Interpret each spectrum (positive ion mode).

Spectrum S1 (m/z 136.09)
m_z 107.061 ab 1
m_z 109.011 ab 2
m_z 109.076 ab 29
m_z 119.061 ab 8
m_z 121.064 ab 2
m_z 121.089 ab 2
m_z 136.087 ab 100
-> Formula: undetermined. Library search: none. RT 9.7 min.

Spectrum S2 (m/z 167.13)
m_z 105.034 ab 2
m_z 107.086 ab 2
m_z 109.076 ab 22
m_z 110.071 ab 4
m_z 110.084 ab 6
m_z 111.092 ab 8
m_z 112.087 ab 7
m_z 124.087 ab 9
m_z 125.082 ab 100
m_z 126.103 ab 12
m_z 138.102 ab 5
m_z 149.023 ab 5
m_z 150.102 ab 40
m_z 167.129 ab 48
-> Fragments with one fitting formula: 150.102 C8H12N3+, 138.102 C7H12N3+, 125.082 C5H9N4+, 124.087 C6H10N3+, 111.092 C6H11N2+, 109.076 C6H9N2+. Formula: undetermined. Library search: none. RT 9.7 min.

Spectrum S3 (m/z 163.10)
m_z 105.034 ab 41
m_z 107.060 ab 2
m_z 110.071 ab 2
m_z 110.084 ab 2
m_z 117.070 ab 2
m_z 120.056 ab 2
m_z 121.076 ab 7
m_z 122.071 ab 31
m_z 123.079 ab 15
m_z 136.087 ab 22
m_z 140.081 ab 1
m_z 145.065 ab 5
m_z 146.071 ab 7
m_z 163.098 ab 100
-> Formula: undetermined. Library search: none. RT 9.5 min.

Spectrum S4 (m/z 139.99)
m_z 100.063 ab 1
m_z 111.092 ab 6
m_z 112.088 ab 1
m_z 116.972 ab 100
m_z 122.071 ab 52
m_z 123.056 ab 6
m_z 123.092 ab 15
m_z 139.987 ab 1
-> Formula: undetermined. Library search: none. RT 9.6 min.

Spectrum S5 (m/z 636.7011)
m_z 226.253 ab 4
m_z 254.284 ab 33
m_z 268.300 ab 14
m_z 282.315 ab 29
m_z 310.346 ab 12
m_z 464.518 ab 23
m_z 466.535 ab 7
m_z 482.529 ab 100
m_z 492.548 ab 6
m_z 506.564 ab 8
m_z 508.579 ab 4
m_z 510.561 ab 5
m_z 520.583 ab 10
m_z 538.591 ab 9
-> Formula: undetermined. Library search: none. RT 9.7 min.

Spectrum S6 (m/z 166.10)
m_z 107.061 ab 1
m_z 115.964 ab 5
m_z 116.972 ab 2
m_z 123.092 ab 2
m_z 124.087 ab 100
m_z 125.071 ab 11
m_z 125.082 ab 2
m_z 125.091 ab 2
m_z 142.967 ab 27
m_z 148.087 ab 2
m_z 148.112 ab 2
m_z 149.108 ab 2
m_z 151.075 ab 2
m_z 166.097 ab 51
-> Formula: undetermined. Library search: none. RT 9.7 min.

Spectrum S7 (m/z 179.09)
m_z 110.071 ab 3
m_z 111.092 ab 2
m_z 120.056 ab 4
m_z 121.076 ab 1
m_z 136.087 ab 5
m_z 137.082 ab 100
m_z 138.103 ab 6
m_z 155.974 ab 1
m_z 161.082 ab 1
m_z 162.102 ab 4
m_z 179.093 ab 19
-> Fragments with one fitting formula: 137.082 C6H9N4+. Formula: undetermined. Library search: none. RT 9.5 min.

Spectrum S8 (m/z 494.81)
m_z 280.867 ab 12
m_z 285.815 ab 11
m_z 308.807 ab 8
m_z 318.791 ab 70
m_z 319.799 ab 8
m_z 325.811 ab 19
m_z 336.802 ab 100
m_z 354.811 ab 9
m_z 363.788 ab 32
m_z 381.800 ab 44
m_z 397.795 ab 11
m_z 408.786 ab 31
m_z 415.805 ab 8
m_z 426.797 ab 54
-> Likely inorganic or metal-containing ion. RT 9.5 min.

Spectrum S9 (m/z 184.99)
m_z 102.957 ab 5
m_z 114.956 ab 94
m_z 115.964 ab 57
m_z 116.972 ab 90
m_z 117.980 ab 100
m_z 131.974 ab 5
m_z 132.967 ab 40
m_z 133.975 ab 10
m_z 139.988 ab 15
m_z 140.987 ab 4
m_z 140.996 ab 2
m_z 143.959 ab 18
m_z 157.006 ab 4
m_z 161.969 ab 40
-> Likely inorganic or metal-containing ion. RT 9.7 min.

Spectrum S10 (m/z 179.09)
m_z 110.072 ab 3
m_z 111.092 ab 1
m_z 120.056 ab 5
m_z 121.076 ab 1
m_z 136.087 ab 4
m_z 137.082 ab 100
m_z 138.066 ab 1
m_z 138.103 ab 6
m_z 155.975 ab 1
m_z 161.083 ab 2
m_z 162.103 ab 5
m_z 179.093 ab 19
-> Fragments with one fitting formula: 137.082 C6H9N4+. Formula: undetermined. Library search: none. RT 9.6 min.

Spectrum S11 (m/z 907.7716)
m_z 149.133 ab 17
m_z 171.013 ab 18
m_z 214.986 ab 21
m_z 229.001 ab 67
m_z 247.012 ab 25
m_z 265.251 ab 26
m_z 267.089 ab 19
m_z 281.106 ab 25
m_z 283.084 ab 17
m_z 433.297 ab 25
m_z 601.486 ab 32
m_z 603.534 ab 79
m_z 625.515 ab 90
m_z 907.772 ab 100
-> Fragments with one fitting formula: 149.133 C11H17+. Formula: undetermined. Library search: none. RT 9.7 min.

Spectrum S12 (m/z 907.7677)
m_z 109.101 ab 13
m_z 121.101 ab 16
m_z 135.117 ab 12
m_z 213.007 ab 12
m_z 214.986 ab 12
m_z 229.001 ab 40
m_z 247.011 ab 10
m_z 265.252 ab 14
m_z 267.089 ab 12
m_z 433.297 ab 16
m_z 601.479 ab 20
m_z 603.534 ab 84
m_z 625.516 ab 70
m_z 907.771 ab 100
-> Fragments with one fitting formula: 135.117 C10H15+, 109.101 C8H13+. Formula: undetermined. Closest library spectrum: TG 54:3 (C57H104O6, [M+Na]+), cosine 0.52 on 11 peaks; too weak to name it. RT 9.6 min.

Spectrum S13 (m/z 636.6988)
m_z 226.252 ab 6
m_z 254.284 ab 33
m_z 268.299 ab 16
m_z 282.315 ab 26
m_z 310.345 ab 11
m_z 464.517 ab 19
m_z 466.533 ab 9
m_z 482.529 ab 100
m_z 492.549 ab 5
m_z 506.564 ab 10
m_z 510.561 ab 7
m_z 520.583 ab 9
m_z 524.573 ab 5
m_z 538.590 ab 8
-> Formula: undetermined. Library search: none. RT 9.6 min.

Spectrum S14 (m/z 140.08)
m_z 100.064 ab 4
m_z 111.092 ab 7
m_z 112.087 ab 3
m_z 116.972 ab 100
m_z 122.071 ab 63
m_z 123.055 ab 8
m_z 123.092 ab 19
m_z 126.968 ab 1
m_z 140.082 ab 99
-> Fragments with one fitting formula: 123.055 C6H7N2O+, 122.071 C6H8N3+. Formula: undetermined. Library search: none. RT 9.6 min.

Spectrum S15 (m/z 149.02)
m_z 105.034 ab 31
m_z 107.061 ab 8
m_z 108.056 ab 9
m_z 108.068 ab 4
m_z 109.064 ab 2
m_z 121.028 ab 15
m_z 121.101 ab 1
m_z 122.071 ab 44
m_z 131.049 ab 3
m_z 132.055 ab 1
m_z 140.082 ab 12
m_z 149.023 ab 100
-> Formula: undetermined. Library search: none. RT 9.5 min.

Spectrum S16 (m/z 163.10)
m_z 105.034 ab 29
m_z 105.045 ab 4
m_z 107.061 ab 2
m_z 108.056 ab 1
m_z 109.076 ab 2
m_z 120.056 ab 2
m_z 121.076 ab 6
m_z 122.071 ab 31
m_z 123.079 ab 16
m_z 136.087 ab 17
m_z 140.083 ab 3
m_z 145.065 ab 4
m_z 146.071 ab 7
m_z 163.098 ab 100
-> Fragments with one fitting formula: 109.076 C6H9N2+, 107.061 C6H7N2+, 105.045 C6H5N2+. Formula: undetermined. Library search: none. RT 9.6 min.

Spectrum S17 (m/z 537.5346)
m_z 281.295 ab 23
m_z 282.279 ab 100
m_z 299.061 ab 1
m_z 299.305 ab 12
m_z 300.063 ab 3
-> Formula: undetermined. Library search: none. RT 9.6 min.

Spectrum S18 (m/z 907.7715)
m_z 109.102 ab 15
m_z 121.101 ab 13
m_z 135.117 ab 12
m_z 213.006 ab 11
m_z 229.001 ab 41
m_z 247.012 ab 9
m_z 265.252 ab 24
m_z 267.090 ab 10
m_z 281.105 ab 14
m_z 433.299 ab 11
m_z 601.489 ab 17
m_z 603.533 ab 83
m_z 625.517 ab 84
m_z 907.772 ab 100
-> Fragments with one fitting formula: 135.117 C10H15+, 109.102 C8H13+. Formula: undetermined. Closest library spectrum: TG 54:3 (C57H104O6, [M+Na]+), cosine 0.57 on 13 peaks; too weak to name it. RT 9.5 min.

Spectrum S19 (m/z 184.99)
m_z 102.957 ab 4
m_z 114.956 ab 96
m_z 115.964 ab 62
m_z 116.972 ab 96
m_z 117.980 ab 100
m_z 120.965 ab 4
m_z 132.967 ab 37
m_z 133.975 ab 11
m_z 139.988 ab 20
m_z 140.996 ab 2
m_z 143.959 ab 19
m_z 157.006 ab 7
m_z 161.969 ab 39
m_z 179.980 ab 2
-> Likely inorganic or metal-containing ion. RT 9.6 min.

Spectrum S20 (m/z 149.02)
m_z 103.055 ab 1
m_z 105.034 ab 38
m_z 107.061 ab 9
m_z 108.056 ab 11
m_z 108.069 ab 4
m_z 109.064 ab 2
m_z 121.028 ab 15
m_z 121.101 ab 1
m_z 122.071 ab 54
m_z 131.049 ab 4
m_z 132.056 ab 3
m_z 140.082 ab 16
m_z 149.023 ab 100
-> Formula: undetermined. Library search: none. RT 9.6 min.

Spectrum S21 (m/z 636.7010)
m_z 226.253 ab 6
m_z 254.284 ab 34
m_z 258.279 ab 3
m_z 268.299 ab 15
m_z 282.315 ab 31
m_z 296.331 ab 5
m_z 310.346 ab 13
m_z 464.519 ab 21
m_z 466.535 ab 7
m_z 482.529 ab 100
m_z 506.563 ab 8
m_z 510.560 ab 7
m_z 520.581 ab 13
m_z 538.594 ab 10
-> Formula: undetermined. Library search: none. RT 9.5 min.

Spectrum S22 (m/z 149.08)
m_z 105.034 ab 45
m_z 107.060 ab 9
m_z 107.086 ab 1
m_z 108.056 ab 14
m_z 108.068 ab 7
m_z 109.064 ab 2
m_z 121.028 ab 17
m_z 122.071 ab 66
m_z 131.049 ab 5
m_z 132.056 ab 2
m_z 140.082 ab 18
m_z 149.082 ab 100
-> Formula: undetermined. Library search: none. RT 9.6 min.

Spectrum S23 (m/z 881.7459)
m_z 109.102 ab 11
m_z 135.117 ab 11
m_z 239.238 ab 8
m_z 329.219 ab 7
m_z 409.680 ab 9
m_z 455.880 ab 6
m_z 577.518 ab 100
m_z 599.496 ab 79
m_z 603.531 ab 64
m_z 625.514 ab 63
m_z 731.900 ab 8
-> Tentative composition C55H100NaO6+. RT 9.7 min.

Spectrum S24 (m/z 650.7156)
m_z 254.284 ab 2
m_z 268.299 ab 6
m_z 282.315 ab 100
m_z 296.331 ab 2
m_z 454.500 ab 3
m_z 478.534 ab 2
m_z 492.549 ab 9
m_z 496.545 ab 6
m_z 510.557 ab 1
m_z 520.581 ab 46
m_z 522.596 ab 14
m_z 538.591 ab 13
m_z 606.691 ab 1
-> Formula: undetermined. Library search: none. RT 9.7 min.

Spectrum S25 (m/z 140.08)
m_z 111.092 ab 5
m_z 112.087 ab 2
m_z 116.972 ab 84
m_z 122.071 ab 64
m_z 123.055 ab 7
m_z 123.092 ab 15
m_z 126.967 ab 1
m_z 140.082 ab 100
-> Fragments with one fitting formula: 123.055 C6H7N2O+, 122.071 C6H8N3+. Formula: undetermined. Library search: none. RT 9.7 min.

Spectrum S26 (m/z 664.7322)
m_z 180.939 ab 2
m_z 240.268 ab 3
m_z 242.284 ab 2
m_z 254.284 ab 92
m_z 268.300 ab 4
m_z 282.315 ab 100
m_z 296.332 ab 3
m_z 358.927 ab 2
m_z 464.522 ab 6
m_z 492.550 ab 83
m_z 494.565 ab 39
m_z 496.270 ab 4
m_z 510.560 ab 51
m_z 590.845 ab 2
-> Formula: undetermined. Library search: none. RT 9.7 min.

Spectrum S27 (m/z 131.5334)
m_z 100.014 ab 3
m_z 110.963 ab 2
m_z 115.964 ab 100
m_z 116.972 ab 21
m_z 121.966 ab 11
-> Likely inorganic or metal-containing ion. RT 9.7 min.

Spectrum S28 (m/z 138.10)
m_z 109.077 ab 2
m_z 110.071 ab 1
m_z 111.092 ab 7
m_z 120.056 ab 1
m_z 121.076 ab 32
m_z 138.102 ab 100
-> Formula: undetermined. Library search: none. RT 9.6 min.

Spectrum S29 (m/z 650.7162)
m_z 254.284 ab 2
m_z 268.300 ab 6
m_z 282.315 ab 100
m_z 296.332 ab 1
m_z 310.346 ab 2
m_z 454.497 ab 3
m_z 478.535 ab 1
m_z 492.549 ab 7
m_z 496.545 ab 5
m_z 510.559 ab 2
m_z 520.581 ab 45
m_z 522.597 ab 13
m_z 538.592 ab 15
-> Formula: undetermined. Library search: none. RT 9.6 min.

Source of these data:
Organisms in the study include: Homo sapiens, Felis catus
MS platform: qExactive
Preparation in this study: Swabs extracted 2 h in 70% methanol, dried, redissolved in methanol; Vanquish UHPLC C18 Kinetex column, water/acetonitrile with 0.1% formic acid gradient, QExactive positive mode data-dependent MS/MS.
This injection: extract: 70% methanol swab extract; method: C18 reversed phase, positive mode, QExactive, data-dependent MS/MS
Dataset: Fermentation Festival Samples GNPS
Tags: Fermentation
Accession: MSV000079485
